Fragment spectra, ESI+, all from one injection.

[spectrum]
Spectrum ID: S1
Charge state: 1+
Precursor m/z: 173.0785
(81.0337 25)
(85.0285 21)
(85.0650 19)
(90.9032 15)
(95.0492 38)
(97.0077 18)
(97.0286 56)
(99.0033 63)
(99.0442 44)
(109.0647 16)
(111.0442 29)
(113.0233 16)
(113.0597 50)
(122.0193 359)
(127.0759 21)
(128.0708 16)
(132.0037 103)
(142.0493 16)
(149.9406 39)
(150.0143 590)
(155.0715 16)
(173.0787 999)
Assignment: Ion formula probably C6H14NaO4+. Some main peaks are unassigned, so the spectrum may be mixed. RT = 65 s

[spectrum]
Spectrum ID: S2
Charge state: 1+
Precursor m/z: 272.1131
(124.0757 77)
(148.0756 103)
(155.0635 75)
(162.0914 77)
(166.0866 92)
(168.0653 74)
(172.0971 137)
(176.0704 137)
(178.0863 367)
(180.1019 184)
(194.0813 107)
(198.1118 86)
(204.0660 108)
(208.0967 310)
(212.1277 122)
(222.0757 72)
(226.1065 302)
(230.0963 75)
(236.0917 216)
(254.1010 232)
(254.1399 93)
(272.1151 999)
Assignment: Mass differences fit 2 H2O to 236.0917, CH2O2 to 226.1065, CH2O2 + H2O to 208.0967, C2H2O3 to 198.1118. Fragments with one fitting formula: 172.0971 C8H14NO3+, 168.0653 C8H10NO3+, 166.0866 C9H12NO2+, 124.0757 C7H10NO+. No confident formula. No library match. RT = 71 s

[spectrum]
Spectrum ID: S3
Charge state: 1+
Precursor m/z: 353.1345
(95.0493 43) "C6H7O+"
(164.0710 38) "C9H10NO2+ (C7H11NO5 lost)"
(243.0657 38) "C14H11O4+ (C2H10N2O3 lost)"
(261.0868 43) "C13H13N2O4+ (C3H8O3 lost)"
(263.1020 42) "C13H15N2O4+ (C3H6O3 lost)"
(275.1020 47) "C14H15N2O4+ (C2H6O3 lost)"
(289.0781 66)
(289.1167 86) "C12H19NO7+•"
(290.1020 41) "C15H16NO5+ (CH5NO2 lost)"
(291.0987 42)
(291.1352 78)
(293.1142 62) "C14H17N2O5+ (C2H4O2 lost)"
(307.0904 87)
(307.1288 112) "C15H19N2O5+ (CH2O2 lost)"
(308.1158 53)
(317.0729 65)
(317.1125 157) "C16H17N2O5+ (2 H2O lost)"
(335.0863 226)
(335.1245 384) "C16H19N2O6+ (H2O lost)"
(335.1616 47)
(336.1143 86)
(353.1353 999) "C16H21N2O7+ precursor"
Assignment: Ion formula probably C16H21N2O7+. Estimated probability 0.85. RT = 73 s

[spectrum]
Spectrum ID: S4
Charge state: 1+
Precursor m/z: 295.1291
(84.0810 27) "C5H10N+"
(122.0711 23)
(126.0550 35) "C6H8NO2+ (C8H11NO3 lost)"
(159.0808 23) "C11H11O+ (C3H8N2O4 lost)"
(205.0980 23) "C11H13N2O2+ (C3H6O3 lost)"
(231.1148 38)
(232.0970 25) "C13H14NO3+ (CH5NO2 lost)"
(233.0929 31) "C12H13N2O3+ (C2H6O2 lost)"
(233.1285 40) "C13H17N2O2+ (CH2O3 lost)"
(234.1128 36) "C13H16NO3+ (CH3NO2 lost)"
(235.1082 26) "C12H15N2O3+ (C2H4O2 lost)"
(249.0914 40)
(249.1247 62)
(251.1031 31) "C12H15N2O4+ (C2H4O lost)"
(251.1397 31) "C13H19N2O3+ (CO2 lost)"
(259.0711 31)
(259.1090 58)
(260.0914 31) "C14H14NO4+ (H2O + NH3 lost)"
(277.0825 146)
(277.1185 268) "C14H17N2O4+ (H2O lost)"
(278.1032 50) "C14H16NO5+ (NH3 lost)"
(295.1303 999) "C14H19N2O5+ precursor"
Assignment: Ion formula C14H19N2O5+; adduct and structure open. This scan alone may not settle the call. Estimated probability 0.97. RT = 79 s

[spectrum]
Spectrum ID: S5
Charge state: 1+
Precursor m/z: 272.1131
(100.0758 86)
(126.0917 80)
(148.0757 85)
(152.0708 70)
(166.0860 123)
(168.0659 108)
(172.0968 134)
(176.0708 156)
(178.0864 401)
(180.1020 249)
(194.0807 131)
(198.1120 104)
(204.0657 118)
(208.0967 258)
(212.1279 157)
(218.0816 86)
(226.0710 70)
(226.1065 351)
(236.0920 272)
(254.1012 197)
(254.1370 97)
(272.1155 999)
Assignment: Mass differences fit 2 H2O to 236.0920, 3 H2O to 218.0816, CH2O2 + H2O to 208.0967, C2H2O3 to 198.1120. Fragments with one fitting formula: 172.0968 C8H14NO3+, 168.0659 C8H10NO3+, 152.0708 C8H10NO2+, 126.0917 C7H12NO+, 100.0758 C5H10NO+. No confident formula. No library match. RT = 77 s

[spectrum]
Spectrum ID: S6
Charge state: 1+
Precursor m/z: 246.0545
(84.0445 16)
(88.0394 23) "C3H6NO2+ (C5H6N2O2S lost)"
(94.0288 23) "C5H4NO+ (C3H8N2O3S lost)"
(95.0604 163) "C5H7N2+ (C3H5NO4S lost)"
(97.0760 41) "C5H9N2+ (C3H3NO4S lost)"
(109.0760 36) "C6H9N2+ (C2H3NO4S lost)"
(111.0554 112) "C5H7N2O+ (C3H5NO3S lost)"
(124.0215 16)
(126.0550 19)
(135.0789 25)
(138.1027 265) "C7H12N3+ (CO4S lost)"
(140.0710 18)
(152.0818 46) "C7H10N3O+ (CH2O3S lost)"
(159.0225 27) "C5H7N2O2S+ (C3H5NO2 lost)"
(200.0489 581) "C7H10N3O2S+ (CH2O2 lost)"
(202.0612 20)
(204.1059 31)
(218.0600 31) "C7H12N3O3S+ (CO lost)"
(228.0655 18)
(228.0864 18)
(228.1231 16)
(246.0546 999) "C8H12N3O4S+ precursor"
Assignment: Ion formula probably C8H12N3O4S+. This scan alone may not settle the call. Estimated probability 0.88. RT = 84 s

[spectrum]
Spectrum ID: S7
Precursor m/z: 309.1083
(85.0286 43) "C4H5O2+"
(124.1122 155) "C8H14N+ (C6H3NO6 lost)"
(126.0551 38) "C6H8NO2+ (C8H9NO4 lost)"
(144.0658 94) "C6H10NO3+ (C8H7NO3 lost)"
(184.1332 41)
(219.1146 51)
(220.0975 48) "C12H14NO3+ (C2H3NO3 lost)"
(245.0919 68) "C13H13N2O3+ (CH2O2 + H2O lost)"
(246.0767 39) "C13H12NO4+ (CH5NO2 lost)"
(247.1082 45) "C13H15N2O3+ (CH2O3 lost)"
(263.1028 110) "C13H15N2O4+ (CH2O2 lost)"
(263.1387 42)
(264.1083 35)
(265.1179 40) "C13H17N2O4+ (CO2 lost)"
(273.0872 206) "C14H13N2O4+ (2 H2O lost)"
(273.1225 47)
(274.0720 34) "C14H12NO5+ (H2O + NH3 lost)"
(291.0978 463) "C14H15N2O5+ (H2O lost)"
(291.1343 313)
(292.0824 78) "C14H14NO6+ (NH3 lost)"
(292.1199 36)
(309.1087 999) "C14H17N2O6+ precursor"
Assignment: Ion C14H17N2O6+, likely [M+H]+ of C14H16N2O6; structure open. Estimated probability 0.87. RT = 77 s

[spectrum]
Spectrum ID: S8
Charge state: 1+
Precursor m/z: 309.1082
(85.0285 38) "C4H5O2+"
(124.1122 150) "C8H14N+ (C6H3NO6 lost)"
(126.0549 32) "C6H8NO2+ (C8H9NO4 lost)"
(144.0656 54) "C6H10NO3+ (C8H7NO3 lost)"
(202.0866 44) "C12H12NO2+ (C2H5NO4 lost)"
(218.0815 32) "C12H12NO3+ (C2H5NO3 lost)"
(219.1125 34) "C12H15N2O2+ (C2H2O4 lost)"
(220.0977 33) "C12H14NO3+ (C2H3NO3 lost)"
(245.0948 83)
(246.0748 42)
(246.1128 33)
(247.1078 55) "C13H15N2O3+ (CH2O3 lost)"
(249.0872 41) "C12H13N2O4+ (C2H4O2 lost)"
(263.1028 103) "C13H15N2O4+ (CH2O2 lost)"
(265.1187 66) "C13H17N2O4+ (CO2 lost)"
(273.0876 166) "C14H13N2O4+ (2 H2O lost)"
(277.0829 41) "C13H13N2O5+ (CH4O lost)"
(291.0978 565) "C14H15N2O5+ (H2O lost)"
(291.1342 357)
(292.0826 71) "C14H14NO6+ (NH3 lost)"
(292.1194 40)
(309.1086 999) "C14H17N2O6+ precursor"
Assignment: Ion C14H17N2O6+, likely [M+H]+ of C14H16N2O6; structure open. Estimated probability 0.87. RT = 83 s

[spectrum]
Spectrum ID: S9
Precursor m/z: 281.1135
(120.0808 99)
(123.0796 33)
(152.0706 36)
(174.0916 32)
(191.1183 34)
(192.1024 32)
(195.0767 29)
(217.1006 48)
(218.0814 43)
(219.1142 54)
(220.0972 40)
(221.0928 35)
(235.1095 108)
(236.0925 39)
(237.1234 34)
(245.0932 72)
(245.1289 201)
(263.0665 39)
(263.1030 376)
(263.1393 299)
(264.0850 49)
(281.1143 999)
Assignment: Ion formula C13H17N2O5+; adduct and structure open. This scan alone may not settle the call. RT = 79 s

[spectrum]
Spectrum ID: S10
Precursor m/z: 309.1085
(85.0287 36) "C4H5O2+"
(95.0492 29) "C6H7O+"
(111.0438 38) "C6H7O2+ (C8H10N2O4 lost)"
(124.1123 100) "C8H14N+ (C6H3NO6 lost)"
(144.0658 52) "C6H10NO3+ (C8H7NO3 lost)"
(174.0914 28) "C11H12NO+ (C3H5NO5 lost)"
(180.0657 28) "C9H10NO3+ (C5H7NO3 lost)"
(202.0863 30) "C12H12NO2+ (C2H5NO4 lost)"
(219.1146 35)
(220.0968 27) "C12H14NO3+ (C2H3NO3 lost)"
(245.0950 53)
(247.1081 58) "C13H15N2O3+ (CH2O3 lost)"
(248.0920 28) "C13H14NO4+ (CH3NO2 lost)"
(263.1030 90) "C13H15N2O4+ (CH2O2 lost)"
(265.1191 45) "C13H17N2O4+ (CO2 lost)"
(273.0877 168) "C14H13N2O4+ (2 H2O lost)"
(291.0979 381) "C14H15N2O5+ (H2O lost)"
(291.1344 206)
(291.1681 29)
(292.0832 60)
(292.1204 29)
(309.1089 999) "C14H17N2O6+ precursor"
Assignment: Ion C14H17N2O6+, likely [M+H]+ of C14H16N2O6; structure open. Estimated probability 0.86. RT = 71 s

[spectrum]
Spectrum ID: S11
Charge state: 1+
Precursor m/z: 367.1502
(144.0811 210) "C10H10N+"
(156.0810 159) "C11H10N+"
(170.0600 120) "C11H8NO+ (C6H15NO6 lost)"
(184.0755 136) "C12H10NO+ (C5H13NO6 lost)"
(188.0708 177) "C11H10NO2+ (C6H13NO5 lost)"
(202.0865 180) "C12H12NO2+ (C5H11NO5 lost)"
(229.0986 210)
(230.0815 365) "C13H12NO3+ (C4H11NO4 lost)"
(247.1089 189)
(258.1127 89) "C15H16NO3+ (C2H7NO4 lost)"
(275.0986 93)
(303.0956 140)
(305.1128 95) "C15H17N2O5+ (C2H6O2 lost)"
(314.1013 75)
(321.1074 174) "C15H17N2O6+ (C2H6O lost)"
(331.0940 139)
(331.1281 132) "C17H19N2O5+ (2 H2O lost)"
(332.1149 108)
(349.1025 455)
(349.1407 252)
(350.1278 115)
(367.1518 999) "C17H23N2O7+ precursor"
Assignment: Ion formula C17H23N2O7+; adduct and structure open. Estimated probability 1.00. RT = 77 s

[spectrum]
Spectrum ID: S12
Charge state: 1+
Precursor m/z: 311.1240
(86.0966 103) "C5H12N+"
(110.0601 32) "C6H8NO+"
(123.0798 32) "C8H11O+ (C6H8N2O5 lost)"
(152.0707 30) "C8H10NO2+ (C6H9NO4 lost)"
(204.1018 28) "C12H14NO2+ (C2H5NO4 lost)"
(209.1170 59) "C12H17O3+ (C2H2N2O3 lost)"
(220.0973 29) "C12H14NO3+ (C2H5NO3 lost)"
(237.1086 46)
(247.1098 76)
(248.0907 43)
(249.1245 47) "C13H17N2O3+ (CH2O3 lost)"
(251.1043 43)
(265.0826 30) "C12H13N2O5+ (C2H6O lost)"
(265.1194 98) "C13H17N2O4+ (CH2O2 lost)"
(267.1348 38) "C13H19N2O4+ (CO2 lost)"
(275.1028 147) "C14H15N2O4+ (2 H2O lost)"
(276.0875 44) "C14H14NO5+ (H2O + NH3 lost)"
(293.0769 59)
(293.1136 444) "C14H17N2O5+ (H2O lost)"
(293.1512 70)
(294.0944 61)
(311.1252 999) "C14H19N2O6+ precursor"
Assignment: Ion C14H19N2O6+, likely [M+H]+ of C14H18N2O6; structure open. Estimated probability 0.86. RT = 74 s

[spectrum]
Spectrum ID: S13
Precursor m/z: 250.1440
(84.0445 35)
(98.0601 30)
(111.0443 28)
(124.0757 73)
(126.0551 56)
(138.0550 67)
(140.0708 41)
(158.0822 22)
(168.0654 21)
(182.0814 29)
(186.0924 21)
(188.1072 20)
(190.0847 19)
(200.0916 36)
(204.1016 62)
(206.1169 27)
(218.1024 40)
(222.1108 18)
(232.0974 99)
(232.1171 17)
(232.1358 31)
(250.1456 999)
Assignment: Mass differences fit C2H6O to 204.1016, C5H8 to 182.0814. Fragments with one fitting formula: 168.0654 C8H10NO3+, 140.0708 C7H10NO2+, 138.0550 C7H8NO2+, 126.0551 C6H8NO2+, 124.0757 C7H10NO+, 111.0443 C6H7O2+, 98.0601 C5H8NO+, 84.0445 C4H6NO+. Often a marker: 84.0445 (glutamate or glutamine fragment); isomers are possible. No confident formula. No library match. RT = 64 s

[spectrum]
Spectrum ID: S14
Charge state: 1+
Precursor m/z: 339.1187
(110.0602 58) "C6H8NO+"
(163.0756 55) "C10H11O2+ (C5H8N2O5 lost)"
(168.0657 49) "C8H10NO3+ (C7H9NO4 lost)"
(230.0821 65) "C13H12NO3+ (C2H7NO4 lost)"
(232.0970 70) "C13H14NO3+ (C2H5NO4 lost)"
(248.0918 54) "C13H14NO4+ (C2H5NO3 lost)"
(259.1089 58)
(275.1020 140) "C14H15N2O4+ (CH2O2 + H2O lost)"
(277.1186 102) "C14H17N2O4+ (CH2O3 lost)"
(279.0976 80) "C13H15N2O5+ (C2H4O2 lost)"
(293.0754 51)
(293.1133 197) "C14H17N2O5+ (CH2O2 lost)"
(293.1512 55)
(295.1293 53) "C14H19N2O5+ (CO2 lost)"
(303.0967 161)
(303.1329 77)
(304.0822 63) "C15H14NO6+ (H2O + NH3 lost)"
(321.0697 52)
(321.1083 562) "C15H17N2O6+ (H2O lost)"
(321.1454 153)
(322.0938 99)
(339.1189 999) "C15H19N2O7+ precursor"
Assignment: Ion C15H19N2O7+, likely [M+H]+ of C15H18N2O7; structure open. Estimated probability 0.87. RT = 75 s

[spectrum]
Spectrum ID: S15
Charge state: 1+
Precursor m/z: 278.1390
(91.0543 31) "C7H7+ (C8H13NO4 lost)"
(105.0700 27) "C8H9+ (C7H11NO4 lost)"
(117.0703 24) "C9H9+ (C6H11NO4 lost)"
(126.0549 10) "C6H8NO2+ (C9H12O2 lost)"
(167.0821 9)
(188.1076 9) "C12H14NO+ (C3H6O3 lost)"
(191.0857 10)
(206.0820 9) "C11H12NO3+ (C4H8O lost)"
(214.0864 10) "C13H12NO2+ (C2H8O2 lost)"
(214.1238 11)
(216.1389 11) "C14H18NO+ (CH2O3 lost)"
(218.1178 16) "C13H16NO2+ (C2H4O2 lost)"
(232.0972 11) "C13H14NO3+ (C2H6O lost)"
(232.1339 22) "C14H18NO2+ (CH2O2 lost)"
(233.0942 9)
(233.1325 38)
(260.0911 11)
(260.1043 15) "C15H16O4+•"
(260.1301 41)
(261.0885 8)
(261.1247 13)
(278.1397 999) "C15H20NO4+ precursor"
Assignment: Ion C15H20NO4+, likely [M+H]+ of C15H19NO4; structure open. Estimated probability 0.75. RT = 65 s.
Structure candidates for C15H19NO4 [M+H]+, most likely first: 1-benzyl-4-(carboxymethyl)piperidine-4-carboxylic acid, O=C(O)CC1(C(=O)O)CCN(Cc2ccccc2)CC1, p=0.15; not listed, p=0.85

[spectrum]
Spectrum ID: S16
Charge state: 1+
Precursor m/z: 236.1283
(86.0603 9) "C4H8NO+ (C9H10O2 lost)"
(88.0757 23) "C4H10NO+ (C9H8O2 lost)"
(110.0600 9) "C6H8NO+ (C7H10O2 lost)"
(121.0760 12)
(126.0550 11) "C6H8NO2+ (C7H10O lost)"
(132.1016 19) "C6H14NO2+ (C7H4O lost)"
(138.0548 10) "C7H8NO2+ (C6H10O lost)"
(146.0812 26) "C6H12NO3+ (C7H6 lost)"
(162.0911 15) "C10H12NO+ (C3H6O2 lost)"
(172.1120 9) "C12H14N+ (CH2O2 + H2O lost)"
(174.1277 11) "C12H16N+ (CH2O3 lost)"
(176.1069 27) "C11H14NO+ (C2H4O2 lost)"
(190.0857 19) "C11H12NO2+ (C2H6O lost)"
(190.1224 21) "C12H16NO+ (CH2O2 lost)"
(192.1010 18)
(200.1075 12) "C13H14NO+ (2 H2O lost)"
(204.1228 10)
(208.0240 10)
(218.0819 36)
(218.1177 64) "C13H16NO2+ (H2O lost)"
(218.1543 12)
(236.1281 999) "C13H18NO3+ precursor"
Assignment: Ion C13H18NO3+, likely [M+H]+ of C13H17NO3; structure open. Estimated probability 0.71. RT = 75 s

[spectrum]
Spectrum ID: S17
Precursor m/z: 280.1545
(110.0603 8) "C6H8NO+ (C9H14O3 lost)"
(134.0965 10) "C9H12N+ (C6H10O4 lost)"
(138.0553 8) "C7H8NO2+ (C8H14O2 lost)"
(192.1020 12) "C11H14NO2+ (C4H8O2 lost)"
(194.1178 10) "C11H16NO2+ (C4H6O2 lost)"
(206.1174 9) "C12H16NO2+ (C3H6O2 lost)"
(216.1033 11)
(216.1390 12) "C14H18NO+ (CH2O2 + H2O lost)"
(218.1181 8) "C13H16NO2+ (C2H6O2 lost)"
(220.0975 8) "C12H14NO3+ (C3H8O lost)"
(220.1323 16) "C13H18NO2+ (C2H4O2 lost)"
(234.0773 13)
(234.1130 11) "C13H16NO3+ (C2H6O lost)"
(234.1487 21) "C14H20NO2+ (CH2O2 lost)"
(235.1087 9)
(244.0967 14)
(262.0674 19)
(262.1053 38)
(262.1454 22)
(263.1042 8)
(263.1392 8)
(280.1551 999) "C15H22NO4+ precursor"
Assignment: Ion formula C15H22NO4+; adduct and structure open. Estimated probability 0.91. RT = 85 s

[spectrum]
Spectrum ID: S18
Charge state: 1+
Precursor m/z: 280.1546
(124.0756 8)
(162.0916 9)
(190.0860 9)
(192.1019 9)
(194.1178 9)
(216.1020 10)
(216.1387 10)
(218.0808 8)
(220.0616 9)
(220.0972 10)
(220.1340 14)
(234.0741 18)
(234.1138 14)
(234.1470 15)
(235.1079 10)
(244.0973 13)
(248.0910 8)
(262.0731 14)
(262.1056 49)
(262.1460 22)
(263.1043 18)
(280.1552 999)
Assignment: Ion formula probably C15H22NO4+. RT = 78 s

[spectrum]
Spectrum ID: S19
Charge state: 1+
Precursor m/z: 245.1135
(93.0701 20) "C7H9+ (C3H8N2O5 lost)"
(97.0109 30)
(98.0601 24) "C5H8NO+ (C5H9NO4 lost)"
(99.0443 20) "C5H7O2+ (C5H10N2O3 lost)"
(126.0551 30) "C6H8NO2+ (C4H9NO3 lost)"
(132.0656 22) "C5H10NO3+ (C5H7NO2 lost)"
(137.0711 33) "C7H9N2O+ (C3H8O4 lost)"
(138.0553 24) "C7H8NO2+ (C3H9NO3 lost)"
(144.0658 59) "C6H10NO3+ (C4H7NO2 lost)"
(146.0811 35) "C6H12NO3+ (C4H5NO2 lost)"
(167.0903 48)
(181.0974 45) "C9H13N2O2+ (CH2O2 + H2O lost)"
(185.1007 103)
(186.1000 236)
(198.9930 22)
(199.1088 35) "C9H15N2O3+ (CH2O2 lost)"
(203.1029 75) "C8H15N2O4+ (C2H2O lost)"
(203.1397 30)
(209.0932 43)
(227.1008 41)
(230.0899 153) "C9H14N2O5+•"
(245.1147 999) "C10H17N2O5+ precursor"
Assignment: Tentatively palythine, COC1C(=N)CC(O)(CO)CC1=NCC(=O)O (C10H16N2O5, [M+H]+). Estimated probability 0.66. RT = 65 s.
Structure candidates for C10H16N2O5 [M+H]+, most likely first: palythine, COC1C(=N)CC(O)(CO)CC1=NCC(=O)O, p=0.66; not listed, p=0.34

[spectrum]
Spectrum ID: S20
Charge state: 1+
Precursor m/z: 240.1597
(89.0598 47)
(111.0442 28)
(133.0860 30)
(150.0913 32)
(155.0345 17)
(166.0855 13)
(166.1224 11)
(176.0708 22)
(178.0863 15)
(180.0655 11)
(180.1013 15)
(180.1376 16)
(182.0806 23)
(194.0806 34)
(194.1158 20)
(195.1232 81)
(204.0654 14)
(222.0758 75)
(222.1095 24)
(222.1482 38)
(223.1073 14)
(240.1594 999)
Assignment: Ion formula probably C13H22NO3+. This scan alone may not settle the call. RT = 67 s

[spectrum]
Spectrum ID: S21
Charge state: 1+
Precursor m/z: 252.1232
(110.0601 20) "C6H8NO+ (C7H10O3 lost)"
(111.0441 60) "C6H7O2+ (C7H11NO2 lost)"
(124.0758 115) "C7H10NO+ (C6H8O3 lost)"
(136.0620 31)
(146.0604 32) "C9H8NO+ (C4H10O3 lost)"
(162.0913 33) "C10H12NO+ (C3H6O3 lost)"
(166.1225 30) "C10H16NO+ (C3H2O3 lost)"
(178.0863 21) "C10H12NO2+ (C3H6O2 lost)"
(190.0864 47) "C11H12NO2+ (C2H6O2 lost)"
(192.1012 44) "C11H14NO2+ (C2H4O2 lost)"
(192.1382 60)
(206.0806 34) "C11H12NO3+ (C2H6O lost)"
(206.1171 56) "C12H16NO2+ (CH2O2 lost)"
(207.1139 23)
(208.0970 28) "C11H14NO3+ (C2H4O lost)"
(220.0961 41) "C12H14NO3+ (CH4O lost)"
(234.0397 31)
(234.0770 65)
(234.1125 446) "C13H16NO3+ (H2O lost)"
(234.1464 59)
(235.1084 23)
(252.1238 999) "C13H18NO4+ precursor"
Assignment: Ion formula C13H18NO4+; adduct and structure open. This scan alone may not settle the call. Estimated probability 0.95. RT = 82 s

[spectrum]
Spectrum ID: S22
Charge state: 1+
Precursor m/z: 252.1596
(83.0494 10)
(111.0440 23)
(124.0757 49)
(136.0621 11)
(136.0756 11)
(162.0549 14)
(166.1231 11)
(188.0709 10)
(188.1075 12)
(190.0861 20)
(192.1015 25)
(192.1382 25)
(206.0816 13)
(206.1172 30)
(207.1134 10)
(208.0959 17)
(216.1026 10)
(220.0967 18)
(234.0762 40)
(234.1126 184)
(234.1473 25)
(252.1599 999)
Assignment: Ion formula probably C14H22NO3+. RT = 80 s

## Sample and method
Source given for the study: environmental samples
Acquired on: Q Exactive
Study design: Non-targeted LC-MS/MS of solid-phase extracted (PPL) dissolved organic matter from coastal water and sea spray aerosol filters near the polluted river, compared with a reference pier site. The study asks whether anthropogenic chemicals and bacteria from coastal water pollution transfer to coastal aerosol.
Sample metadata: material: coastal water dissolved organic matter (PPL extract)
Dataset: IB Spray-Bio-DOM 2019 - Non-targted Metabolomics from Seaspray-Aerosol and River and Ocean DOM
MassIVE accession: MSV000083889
